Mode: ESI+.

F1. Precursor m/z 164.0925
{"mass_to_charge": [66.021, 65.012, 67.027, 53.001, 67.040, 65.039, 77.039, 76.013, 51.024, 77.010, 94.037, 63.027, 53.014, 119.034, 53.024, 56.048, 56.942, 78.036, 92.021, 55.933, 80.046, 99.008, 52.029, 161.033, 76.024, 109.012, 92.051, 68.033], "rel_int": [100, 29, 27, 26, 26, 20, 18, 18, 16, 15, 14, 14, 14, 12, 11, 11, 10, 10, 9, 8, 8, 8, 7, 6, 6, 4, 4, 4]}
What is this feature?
Tentative composition C7H10N5+. Elutes at 1.0 min.
Structure candidates for C7H9N5 [M+H]+, most likely first: 6-dimethylaminopurine, CN(C)c1ncnc2nc[nH]c12 0.25 | none of these 0.75

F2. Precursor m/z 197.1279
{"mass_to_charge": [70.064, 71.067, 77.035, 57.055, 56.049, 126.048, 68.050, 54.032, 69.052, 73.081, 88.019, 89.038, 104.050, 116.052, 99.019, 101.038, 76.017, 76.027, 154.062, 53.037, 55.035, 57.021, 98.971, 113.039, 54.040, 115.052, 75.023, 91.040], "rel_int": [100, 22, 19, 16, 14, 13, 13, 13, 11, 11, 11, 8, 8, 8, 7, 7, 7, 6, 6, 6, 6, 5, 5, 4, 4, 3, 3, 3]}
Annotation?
Tentative composition C10H17N2O2+. Elutes at 1.0 min.

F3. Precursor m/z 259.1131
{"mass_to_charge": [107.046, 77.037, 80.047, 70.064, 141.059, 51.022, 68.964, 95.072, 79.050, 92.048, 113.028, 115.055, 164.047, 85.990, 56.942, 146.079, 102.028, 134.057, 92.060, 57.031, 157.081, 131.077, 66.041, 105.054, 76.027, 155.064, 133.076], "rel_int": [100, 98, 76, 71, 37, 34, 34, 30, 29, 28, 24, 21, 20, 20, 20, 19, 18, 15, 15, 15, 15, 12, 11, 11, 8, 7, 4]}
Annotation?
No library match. No confident formula. Mass differences fit C6H12O6 to 79.050. Small ions: 105.054 C4H9O3+, 70.064 C4H8N+. Often a marker: 70.064 (proline immonium); isomers are possible. Elutes at 1.0 min.

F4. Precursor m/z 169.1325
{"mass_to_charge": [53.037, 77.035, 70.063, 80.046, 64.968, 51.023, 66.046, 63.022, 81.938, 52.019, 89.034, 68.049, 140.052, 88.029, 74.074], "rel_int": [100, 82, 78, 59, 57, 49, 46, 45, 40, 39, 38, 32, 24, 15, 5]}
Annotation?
Tentative composition C9H17N2O+. This ion alone may not settle the call. Some main peaks are unassigned, so the spectrum may be mixed. Elutes at 1.0 min.

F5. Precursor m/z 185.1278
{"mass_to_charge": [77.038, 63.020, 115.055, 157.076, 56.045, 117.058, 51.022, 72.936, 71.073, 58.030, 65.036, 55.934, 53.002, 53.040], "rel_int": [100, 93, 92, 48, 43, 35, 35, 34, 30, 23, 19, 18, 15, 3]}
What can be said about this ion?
Ion C9H17N2O2+, likely [M+H]+ of C9H16N2O2; structure open. This scan alone may not settle the call. Elutes at 1.0 min.

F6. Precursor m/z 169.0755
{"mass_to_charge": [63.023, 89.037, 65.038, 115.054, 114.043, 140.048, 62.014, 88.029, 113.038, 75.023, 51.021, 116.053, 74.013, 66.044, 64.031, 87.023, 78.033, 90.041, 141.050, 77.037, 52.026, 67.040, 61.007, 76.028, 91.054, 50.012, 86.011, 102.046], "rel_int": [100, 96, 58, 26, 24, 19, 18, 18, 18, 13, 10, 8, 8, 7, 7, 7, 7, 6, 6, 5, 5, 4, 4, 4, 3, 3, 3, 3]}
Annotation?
Tentatively Norharman, c1ccc2c(c1)[nH]c1cnccc12 (C11H8N2, [M+H]+). Elutes at 1.0 min.
Structure candidates for C11H8N2 [M+H]+, most likely first: Norharman, c1ccc2c(c1)[nH]c1cnccc12 0.53 | C1=Cc2c[nH]c3cccc(c23)C=N1 0.04 | none of these 0.43

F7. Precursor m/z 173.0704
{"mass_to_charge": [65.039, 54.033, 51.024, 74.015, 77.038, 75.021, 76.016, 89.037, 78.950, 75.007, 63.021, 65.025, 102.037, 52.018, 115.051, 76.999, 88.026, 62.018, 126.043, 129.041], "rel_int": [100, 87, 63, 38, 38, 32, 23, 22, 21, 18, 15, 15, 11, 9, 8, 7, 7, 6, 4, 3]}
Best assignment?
Assigned ions: 65.039 C5H5+, 54.033 C3H4N+. Ion C10H9N2O+, likely [M+H]+ of C10H8N2O; structure open. Elutes at 1.0 min.

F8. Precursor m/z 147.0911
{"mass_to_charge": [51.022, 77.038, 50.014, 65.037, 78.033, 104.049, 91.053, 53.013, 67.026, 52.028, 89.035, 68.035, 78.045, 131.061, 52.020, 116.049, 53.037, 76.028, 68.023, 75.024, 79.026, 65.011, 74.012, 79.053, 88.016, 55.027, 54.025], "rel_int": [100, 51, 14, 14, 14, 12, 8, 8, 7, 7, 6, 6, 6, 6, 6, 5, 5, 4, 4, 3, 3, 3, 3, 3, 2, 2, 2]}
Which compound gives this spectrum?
[M+H]+ of C9H10N2, probably Dimethylbenzimidazole, Cc1cc2nc[nH]c2cc1C. Elutes at 1.1 min.
Structure candidates for C9H10N2 [M+H]+, most likely first: Dimethylbenzimidazole, Cc1cc2nc[nH]c2cc1C 0.70 | none of these 0.30

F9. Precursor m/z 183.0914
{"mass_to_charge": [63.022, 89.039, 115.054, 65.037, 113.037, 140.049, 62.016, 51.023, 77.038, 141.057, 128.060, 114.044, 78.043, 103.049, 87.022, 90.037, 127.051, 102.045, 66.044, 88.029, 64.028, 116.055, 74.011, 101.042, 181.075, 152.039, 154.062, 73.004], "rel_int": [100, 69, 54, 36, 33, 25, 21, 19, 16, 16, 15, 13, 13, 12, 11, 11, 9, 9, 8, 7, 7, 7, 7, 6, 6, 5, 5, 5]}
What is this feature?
Tentatively Harman, Cc1nccc2c1[nH]c1ccccc12 (C12H10N2, [M+H]+). Elutes at 1.1 min.
Structure candidates for C12H10N2 [M+H]+, most likely first: Harman, Cc1nccc2c1[nH]c1ccccc12 0.53 | Marinoquinoline A, Cc1nc2ccccc2c2cc[nH]c12 0.03 | none of these 0.44

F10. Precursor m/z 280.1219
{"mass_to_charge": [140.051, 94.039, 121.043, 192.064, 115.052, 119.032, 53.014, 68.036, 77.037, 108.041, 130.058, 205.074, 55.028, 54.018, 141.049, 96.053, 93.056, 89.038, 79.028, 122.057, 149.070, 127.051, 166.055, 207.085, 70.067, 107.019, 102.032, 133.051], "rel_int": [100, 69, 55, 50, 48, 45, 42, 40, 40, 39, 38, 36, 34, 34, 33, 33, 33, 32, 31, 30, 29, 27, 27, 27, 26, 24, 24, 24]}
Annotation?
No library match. No confident formula. Small ions: 55.028 C2H3N2+, 53.014 C2HN2+. Elutes at 1.1 min.

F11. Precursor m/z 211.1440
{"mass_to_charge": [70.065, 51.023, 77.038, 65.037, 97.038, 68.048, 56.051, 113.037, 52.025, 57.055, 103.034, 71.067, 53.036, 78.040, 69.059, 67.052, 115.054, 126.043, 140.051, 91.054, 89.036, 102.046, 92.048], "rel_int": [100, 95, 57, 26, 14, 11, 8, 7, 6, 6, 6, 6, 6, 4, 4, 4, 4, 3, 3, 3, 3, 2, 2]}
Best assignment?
Ion C11H19N2O2+, likely [M+H]+ of C11H18N2O2; structure open. Elutes at 1.1 min.

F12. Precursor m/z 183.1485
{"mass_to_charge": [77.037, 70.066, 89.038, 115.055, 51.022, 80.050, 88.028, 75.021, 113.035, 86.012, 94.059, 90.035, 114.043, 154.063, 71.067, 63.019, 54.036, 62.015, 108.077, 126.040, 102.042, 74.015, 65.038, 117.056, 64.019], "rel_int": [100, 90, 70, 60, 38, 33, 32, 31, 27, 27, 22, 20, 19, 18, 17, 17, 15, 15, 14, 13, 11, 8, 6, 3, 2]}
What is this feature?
Tentative composition C10H19N2O+. Elutes at 1.2 min.

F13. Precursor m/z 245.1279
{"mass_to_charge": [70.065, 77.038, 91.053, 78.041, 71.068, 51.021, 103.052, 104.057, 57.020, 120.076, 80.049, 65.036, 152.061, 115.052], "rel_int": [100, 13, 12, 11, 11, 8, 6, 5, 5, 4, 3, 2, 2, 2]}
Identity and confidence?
Peaks explained: 91.053 C7H7+, 77.038 C6H5+, 70.065 C4H8N+. [M+H]+ of C14H16N2O2; a weak lead is cyclo(L-Phe-D-Pro), O=C1NC(Cc2ccccc2)C(=O)N2CCCC12 or something close to it. Elutes at 1.2 min.
Structure candidates for C14H16N2O2 [M+H]+, most likely first: cyclo(L-Phe-D-Pro), O=C1NC(Cc2ccccc2)C(=O)N2CCCC12 0.70 | none of these 0.30

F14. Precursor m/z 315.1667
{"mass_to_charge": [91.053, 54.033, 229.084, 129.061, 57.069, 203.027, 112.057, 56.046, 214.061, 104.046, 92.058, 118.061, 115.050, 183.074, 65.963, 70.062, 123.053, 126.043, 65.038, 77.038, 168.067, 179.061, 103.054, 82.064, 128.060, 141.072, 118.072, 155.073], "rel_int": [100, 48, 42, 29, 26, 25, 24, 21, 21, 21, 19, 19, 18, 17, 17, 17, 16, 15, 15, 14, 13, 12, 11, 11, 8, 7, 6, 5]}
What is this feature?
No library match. No confident formula. Small ions: 57.069 C4H9+, 54.033 C3H4N+. Elutes at 1.3 min.

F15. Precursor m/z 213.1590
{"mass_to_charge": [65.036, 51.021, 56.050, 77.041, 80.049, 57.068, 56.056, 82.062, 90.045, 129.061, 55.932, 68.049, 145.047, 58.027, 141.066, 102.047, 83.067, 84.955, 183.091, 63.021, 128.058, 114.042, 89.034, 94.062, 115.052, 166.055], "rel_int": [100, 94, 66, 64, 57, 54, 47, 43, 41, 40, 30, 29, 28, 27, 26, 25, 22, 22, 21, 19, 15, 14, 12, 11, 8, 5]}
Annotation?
Tentative composition C11H21N2O2+. This scan alone may not settle the call. Some main peaks are unassigned, so the spectrum may be mixed. Elutes at 1.4 min.

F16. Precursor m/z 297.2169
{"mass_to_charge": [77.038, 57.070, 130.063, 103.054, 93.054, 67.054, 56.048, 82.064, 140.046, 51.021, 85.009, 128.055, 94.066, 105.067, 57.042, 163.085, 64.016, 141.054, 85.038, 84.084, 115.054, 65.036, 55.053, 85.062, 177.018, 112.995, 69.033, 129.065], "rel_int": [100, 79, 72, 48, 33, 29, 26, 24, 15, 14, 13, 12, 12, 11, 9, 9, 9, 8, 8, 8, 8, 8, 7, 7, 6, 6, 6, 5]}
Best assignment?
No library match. Formula candidates: C16H29N2O3+, score 0.55. If right, neutral C16H28N2O3, [M+H]+. If C16H29N2O3+: main product ions: 103.054 C8H7+, 93.054 C3H9O3+, 77.038 C6H5+, 57.070 C4H9+. Elutes at 1.4 min.

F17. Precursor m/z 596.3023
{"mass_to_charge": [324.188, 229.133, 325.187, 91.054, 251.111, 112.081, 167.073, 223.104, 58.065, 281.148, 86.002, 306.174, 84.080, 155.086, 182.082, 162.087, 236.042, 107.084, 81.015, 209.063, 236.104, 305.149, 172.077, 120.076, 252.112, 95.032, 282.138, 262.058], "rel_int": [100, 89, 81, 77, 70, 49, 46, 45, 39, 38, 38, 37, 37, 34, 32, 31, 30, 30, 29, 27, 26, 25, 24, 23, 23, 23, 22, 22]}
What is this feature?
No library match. No confident formula. Small ions: 84.080 C5H10N+, 58.065 C3H8N+. Often a marker: 84.080 (lysine or pipecolate immonium); isomers are possible. Elutes at 1.5 min.

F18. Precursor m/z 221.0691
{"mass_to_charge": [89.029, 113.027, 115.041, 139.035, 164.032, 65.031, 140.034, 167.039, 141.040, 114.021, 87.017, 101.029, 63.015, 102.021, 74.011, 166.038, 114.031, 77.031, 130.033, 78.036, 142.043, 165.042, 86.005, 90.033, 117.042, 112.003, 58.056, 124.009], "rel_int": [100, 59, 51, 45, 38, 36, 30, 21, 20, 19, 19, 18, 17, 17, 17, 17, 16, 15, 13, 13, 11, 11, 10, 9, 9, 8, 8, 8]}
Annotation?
The ion is C14H9N2O+. This scan alone may not settle the call. Some main peaks are unassigned, so the spectrum may be mixed. Elutes at 1.5 min.

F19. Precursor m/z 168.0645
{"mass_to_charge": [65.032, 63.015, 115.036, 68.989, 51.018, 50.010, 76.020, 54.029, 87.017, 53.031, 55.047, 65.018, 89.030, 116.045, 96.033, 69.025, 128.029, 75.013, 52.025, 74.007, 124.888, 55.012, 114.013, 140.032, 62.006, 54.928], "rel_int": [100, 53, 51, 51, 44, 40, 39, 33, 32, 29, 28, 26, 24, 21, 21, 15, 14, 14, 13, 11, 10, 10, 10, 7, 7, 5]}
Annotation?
Tentative composition C8H10NO3+. This scan alone may not settle the call. Some main peaks are unassigned, so the spectrum may be mixed. Elutes at 1.5 min.

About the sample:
Species: Antarctic bacteria
Mass spectrometer: Agilent QTOF
Study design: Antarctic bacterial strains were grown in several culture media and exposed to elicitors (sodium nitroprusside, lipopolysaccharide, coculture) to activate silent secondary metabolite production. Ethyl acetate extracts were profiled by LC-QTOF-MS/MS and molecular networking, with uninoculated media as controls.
Sample metadata: medium: M2
Study: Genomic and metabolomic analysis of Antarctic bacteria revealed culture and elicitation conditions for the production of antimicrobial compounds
